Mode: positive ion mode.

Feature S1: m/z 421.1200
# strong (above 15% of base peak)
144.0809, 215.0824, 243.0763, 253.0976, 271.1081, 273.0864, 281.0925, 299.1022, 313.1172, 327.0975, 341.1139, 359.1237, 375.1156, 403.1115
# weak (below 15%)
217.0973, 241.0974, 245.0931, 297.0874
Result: Neutral losses: CH2O2 to 375.1156. Low-mass fragments fit 144.0809 C10H10N+. Retention 4.2 min.

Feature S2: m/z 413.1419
# strong (above 15% of base peak)
120.0657 [C4H10NO3+ (piece *NC(C(=O)O)C(C)O)], 122.0714 [C6H8N3+], 136.0619 [C5H6N5+ protonated adenine], 139.0152, 162.0411 [C6H4N5O+], 281.0991 [C10H13N6O4+ (piece *n1cnc2c(NC(=O)NC(C(=O)O)C(C)O)ncnc21)]
# weak (below 15%)
111.0802 [C7H11O+], 123.0794, 139.0755, 163.0746, 201.0345, 213.1129, 229.0869, 349.0926, 377.0903, 395.0954, 395.1441, 413.1405 [C15H21N6O8+ precursor]
Result: [M+H]+ of C15H20N6O8, probably N6-Threonylcarbamoyladenosine, CC(O)C(NC(=O)Nc1ncnc2c1ncn2C1OC(CO)C(O)C1O)C(=O)O. Class: Purine nucleosides. Retention 3.0 min.
Chance of each structure for C15H20N6O8 [M+H]+: N6-Threonylcarbamoyladenosine, CC(O)C(NC(=O)Nc1ncnc2c1ncn2C1OC(CO)C(O)C1O)C(=O)O, p=73% | other, p=27%

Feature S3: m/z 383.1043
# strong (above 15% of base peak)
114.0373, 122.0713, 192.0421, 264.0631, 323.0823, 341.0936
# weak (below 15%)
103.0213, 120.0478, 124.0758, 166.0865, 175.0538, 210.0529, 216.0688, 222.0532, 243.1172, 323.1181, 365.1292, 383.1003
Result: Neutral losses: C2H2O to 341.0936, C2H4O2 to 323.0823. Low-mass fragments fit 124.0758 C7H10NO+, 122.0713 C6H8N3+. Retention 3.1 min.

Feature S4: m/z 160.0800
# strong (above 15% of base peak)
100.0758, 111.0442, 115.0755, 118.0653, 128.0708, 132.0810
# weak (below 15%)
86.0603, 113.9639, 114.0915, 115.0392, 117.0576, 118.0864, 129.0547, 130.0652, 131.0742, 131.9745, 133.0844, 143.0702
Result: Low-mass fragments fit 114.0915 C6H12NO+, 100.0758 C5H10NO+, 86.0603 C4H8NO+. Retention 2.6 min.

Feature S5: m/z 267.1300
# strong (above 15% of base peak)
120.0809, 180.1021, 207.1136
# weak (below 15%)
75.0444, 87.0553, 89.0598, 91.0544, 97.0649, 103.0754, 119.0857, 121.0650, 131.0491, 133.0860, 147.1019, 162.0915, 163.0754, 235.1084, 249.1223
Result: Low-mass fragments fit 133.0860 C6H13O3+, 103.0754 C5H11O2+, 89.0598 C4H9O2+. Retention 3.7 min.

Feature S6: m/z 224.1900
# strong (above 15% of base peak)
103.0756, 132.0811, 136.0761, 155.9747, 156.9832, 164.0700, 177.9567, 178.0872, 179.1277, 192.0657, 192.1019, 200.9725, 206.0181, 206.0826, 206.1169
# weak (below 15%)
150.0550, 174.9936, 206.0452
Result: Not annotated. Retention 2.6 min.

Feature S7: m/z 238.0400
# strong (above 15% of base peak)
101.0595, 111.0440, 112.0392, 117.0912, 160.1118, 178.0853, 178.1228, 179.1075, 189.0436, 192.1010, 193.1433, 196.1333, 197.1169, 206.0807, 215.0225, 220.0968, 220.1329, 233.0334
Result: No annotation. Retention 3.5 min.

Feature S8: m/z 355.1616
# strong (above 15% of base peak)
204.0770 [C10H10N3O2+], 338.1347 [C15H20N3O6+ (loss of NH3)], 355.1668
# weak (below 15%)
99.0442, 178.0980 [C9H12N3O+], 189.0910, 203.1071, 291.1246, 294.1454 [C14H20N3O4+ (loss of CH3NO2)], 312.1545 [C14H22N3O5+ (loss of HNCO)], 337.1320
Result: Best ion formula, uncertain: C15H23N4O6+. Retention 3.6 min.

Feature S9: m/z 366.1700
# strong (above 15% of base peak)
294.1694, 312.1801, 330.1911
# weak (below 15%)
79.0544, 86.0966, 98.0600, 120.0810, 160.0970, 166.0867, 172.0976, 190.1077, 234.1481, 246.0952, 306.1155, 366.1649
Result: Ion formula C22H24NO4+; adduct and structure open. This ion alone may not settle the call. Some main peaks are unassigned, so the spectrum may be mixed. Retention 4.3 min.

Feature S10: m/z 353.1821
# strong (above 15% of base peak)
98.0602 [C5H8NO+], 130.0977 [C5H12N3O+], 179.0706 [C10H11O3+], 294.1328, 353.1808 [C16H25N4O5+ precursor]
# weak (below 15%)
116.0708 [C5H10NO2+], 136.0759 [C8H10NO+], 137.0595 [C8H9O2+], 158.0927 [C6H12N3O2+], 164.0703 [C9H10NO2+], 166.0861 [C9H12NO2+], 196.0967 [C10H14NO3+], 234.1129 [C13H16NO3+], 259.1076 [C14H15N2O3+ (loss of C2H10N2O2)], 293.1495 [C15H21N2O4+ (loss of CH4N2O)], 303.1334, 321.1447, 335.1174
Result: Best ion formula, uncertain: C16H25N4O5+. Retention 3.4 min.

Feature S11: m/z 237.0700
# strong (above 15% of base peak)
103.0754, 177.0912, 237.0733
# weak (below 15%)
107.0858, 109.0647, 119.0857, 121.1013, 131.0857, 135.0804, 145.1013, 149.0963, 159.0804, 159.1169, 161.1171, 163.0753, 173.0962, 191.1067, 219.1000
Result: Low-mass fragments fit 149.0963 C10H13O+, 145.1013 C11H13+, 135.0804 C9H11O+, 131.0857 C10H11+, 121.1013 C9H13+, 119.0857 C9H11+, 109.0647 C7H9O+, 107.0858 C8H11+. Ranked ion formulas (unconfirmed): C11H13N2O2S+ (74% of fragment height). Retention 4.0 min.

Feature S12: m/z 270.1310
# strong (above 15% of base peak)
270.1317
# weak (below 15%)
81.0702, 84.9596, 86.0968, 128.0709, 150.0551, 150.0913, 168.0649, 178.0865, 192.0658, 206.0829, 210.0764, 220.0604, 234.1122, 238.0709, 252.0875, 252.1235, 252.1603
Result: Best ion formula, uncertain: C11H21NNaO5+. This ion alone may not settle the call. Retention 3.1 min.

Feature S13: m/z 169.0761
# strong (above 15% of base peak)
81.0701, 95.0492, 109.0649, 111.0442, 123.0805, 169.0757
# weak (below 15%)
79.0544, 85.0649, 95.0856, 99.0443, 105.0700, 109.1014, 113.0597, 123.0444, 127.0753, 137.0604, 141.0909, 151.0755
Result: Low-mass fragments fit 95.0856 C7H11+, 81.0701 C6H9+, 79.0544 C6H7+. Retention 3.8 min.

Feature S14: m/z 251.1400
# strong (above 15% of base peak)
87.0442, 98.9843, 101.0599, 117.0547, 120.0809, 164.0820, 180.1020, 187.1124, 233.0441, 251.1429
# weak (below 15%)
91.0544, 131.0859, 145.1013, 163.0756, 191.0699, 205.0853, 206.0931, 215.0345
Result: Low-mass fragments fit 145.1013 C11H13+, 131.0859 C10H11+, 120.0809 C8H10N+, 117.0547 C5H9O3+, 101.0599 C5H9O2+, 91.0544 C7H7+, 87.0442 C4H7O2+. Retention 3.9 min.

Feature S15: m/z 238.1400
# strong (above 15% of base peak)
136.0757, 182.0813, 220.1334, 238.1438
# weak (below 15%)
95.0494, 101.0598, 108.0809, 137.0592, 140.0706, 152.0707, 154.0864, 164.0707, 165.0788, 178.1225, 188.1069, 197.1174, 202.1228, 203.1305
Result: Low-mass fragments fit 101.0598 C5H9O2+. Retention 4.2 min.

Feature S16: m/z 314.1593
# strong (above 15% of base peak)
80.0498 [C5H6N+], 98.0602 [C5H8NO+], 282.0965, 296.1123
# weak (below 15%)
85.0650 [C5H9O+], 97.0650 [C6H9O+], 105.0701 [C8H9+], 123.0806 [C8H11O+], 133.1009 [C10H13+], 163.0754 [C10H11O2+], 182.0806 [C9H12NO3+], 208.0975 [C11H14NO3+], 233.0808 [C13H13O4+ (loss of C2H11NO2)], 236.0915 [C12H14NO4+ (loss of C3H10O2)], 264.0862, 270.1845, 282.1307, 296.1515
Result: Best ion formula, uncertain: C15H24NO6+. Retention 3.7 min.

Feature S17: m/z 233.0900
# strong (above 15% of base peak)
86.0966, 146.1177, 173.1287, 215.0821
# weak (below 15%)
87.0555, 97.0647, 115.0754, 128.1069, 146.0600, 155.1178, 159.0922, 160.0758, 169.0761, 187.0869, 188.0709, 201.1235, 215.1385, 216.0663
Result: Low-mass fragments fit 115.0754 C6H11O2+, 86.0966 C5H12N+. Retention 3.3 min.

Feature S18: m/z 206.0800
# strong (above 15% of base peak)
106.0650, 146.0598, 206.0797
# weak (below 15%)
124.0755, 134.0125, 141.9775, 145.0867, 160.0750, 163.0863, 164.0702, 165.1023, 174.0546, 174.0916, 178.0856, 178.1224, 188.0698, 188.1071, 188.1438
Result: Neutral losses: H2O to 188.0698, CO to 178.0856, CH4O to 174.0546, C2H4O2 to 146.0598. Low-mass fragments fit 145.0867 C7H13O3+, 106.0650 C7H8N+. Retention 3.7 min.

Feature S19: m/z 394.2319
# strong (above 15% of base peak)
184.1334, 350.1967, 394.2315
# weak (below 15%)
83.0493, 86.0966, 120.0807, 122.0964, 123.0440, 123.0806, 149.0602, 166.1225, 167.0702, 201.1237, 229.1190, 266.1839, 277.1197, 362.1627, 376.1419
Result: Best ion formula, uncertain: C18H33N3NaO5+. This ion alone may not settle the call. Retention 3.9 min.

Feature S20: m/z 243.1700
# strong (above 15% of base peak)
146.1176 [C7H16NO2+ (loss of C5H7NO)], 243.1706 [C12H23N2O3+ precursor]
# weak (below 15%)
86.0966 [C5H12N+], 97.0647 [C6H9O+], 109.0650 [C7H9O+], 113.0598 [C6H9O2+], 123.0806 [C8H11O+], 137.0599, 137.0963 [C9H13O+], 151.0753 [C9H11O2+ (loss of C3H12N2O)], 165.0550, 165.0912 [C10H13O2+ (loss of C2H10N2O)], 183.0668, 183.1013 [C10H15O3+ (loss of C2H8N2)], 183.1490 [C10H19N2O+ (loss of C2H4O2)], 193.0498, 207.1014, 211.0796
Result: Best ion formula, uncertain: C12H23N2O3+. This scan alone may not settle the call. Retention 3.8 min.

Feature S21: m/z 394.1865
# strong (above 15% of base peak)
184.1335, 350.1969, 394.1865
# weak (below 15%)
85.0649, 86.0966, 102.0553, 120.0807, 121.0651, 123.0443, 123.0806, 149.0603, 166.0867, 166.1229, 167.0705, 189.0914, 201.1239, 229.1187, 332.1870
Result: Neutral losses: CO2 to 350.1969. Ranked ion formulas (unconfirmed): C20H28NO7+ (90% of fragment height). Assuming C20H28NO7+: peaks explained: 350.1969 C19H28NO5+, 184.1335 C10H18NO2+, 166.1229 C10H16NO+, 166.0867 C9H12NO2+, 123.0806 C8H11O+, 123.0443 C7H7O2+, 85.0649 C5H9O+. Retention 4.0 min.

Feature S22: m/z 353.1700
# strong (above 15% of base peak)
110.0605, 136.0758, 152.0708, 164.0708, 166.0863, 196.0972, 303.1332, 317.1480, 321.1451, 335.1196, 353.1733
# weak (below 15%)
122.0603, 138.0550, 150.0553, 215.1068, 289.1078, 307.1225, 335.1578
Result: Neutral losses: CH4O to 321.1451, 2 H2O to 317.1480. Ranked ion formulas (unconfirmed): C17H25N2O6+ (80% of fragment height). If right, neutral C17H24N2O6, [M+H]+. Assuming C17H25N2O6+: main product ions: 321.1451 C16H21N2O5+, 303.1332 C16H19N2O4+, 289.1078 C16H17O5+, 215.1068 C14H15O2+, 196.0972 C10H14NO3+, 166.0863 C9H12NO2+, 164.0708 C9H10NO2+, 152.0708 C8H10NO2+, 150.0553 C8H8NO2+, 138.0550 C7H8NO2+, 136.0758 C8H10NO+, 122.0603 C7H8NO+, 110.0605 C6H8NO+. Retention 3.7 min.

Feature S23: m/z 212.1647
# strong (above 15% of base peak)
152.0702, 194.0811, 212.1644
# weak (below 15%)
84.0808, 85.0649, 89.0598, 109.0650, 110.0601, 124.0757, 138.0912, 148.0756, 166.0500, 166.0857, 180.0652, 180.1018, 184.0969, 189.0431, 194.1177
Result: Ion formula C12H22NO2+; adduct and structure open. Retention 2.9 min.

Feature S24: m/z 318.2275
# strong (above 15% of base peak)
83.0495 [C5H7O+], 107.0859 [C8H11+], 111.0442 [C6H7O2+], 115.0391 [C5H7O3+], 115.0754 [C6H11O2+], 123.0805 [C8H11O+], 135.1169 [C10H15+], 149.0963 [C10H13O+], 155.1066 [C9H15O2+], 161.0961 [C11H13O+], 167.1070 [C10H15O2+], 179.1070, 195.1380, 197.1174, 225.1495 [C13H21O3+ (loss of C3H11NO2)], 237.1491 [C14H21O3+ (loss of C2H11NO2)], 300.1949, 301.1189
Result: Best ion formula, uncertain: C16H32NO5+. Retention 3.6 min.

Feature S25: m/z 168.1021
# strong (above 15% of base peak)
140.0706 [C7H10NO2+ (loss of C2H4)], 150.0914 [C9H12NO+ (loss of H2O)], 168.1021 [C9H14NO2+ precursor]
# weak (below 15%)
84.9599, 85.9632, 95.0491 [C6H7O+ (loss of C3H7NO)], 97.0649 [C6H9O+ (loss of C3H5NO)], 102.9703, 105.0698 [C8H9+ (loss of CH5NO2)], 107.0729, 107.0855 [C8H11+ (loss of CH3NO2)], 108.0807 [C7H10N+ (loss of C2H4O2)], 112.0757 [C6H10NO+ (loss of C3H4O)], 120.9805, 122.0599 [C7H8NO+ (loss of C2H6O)], 122.0965 [C8H12N+ (loss of CH2O2)], 126.0550 [C6H8NO2+ (loss of C3H6)], 150.0550
Result: [M+H]+ of C9H13NO2, probably pyrithyldione, CCC1(CC)C(=O)C=CN=C1O. Retention 3.7 min.
Chance of each structure for C9H13NO2 [M+H]+: pyrithyldione, CCC1(CC)C(=O)C=CN=C1O, p=77% | 3-(dimethylamino)-5-ethenyl-5-hydroxycyclopent-2-en-1-one, C=CC1(O)CC(N(C)C)=CC1=O, p=9% | other, p=14%

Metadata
Organism: Pseudo-nitzschia hasleana
Acquired on: Q-Exactive
Sample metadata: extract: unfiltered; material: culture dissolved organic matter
Title: Pseudonitzschia Metabolomes
Keywords: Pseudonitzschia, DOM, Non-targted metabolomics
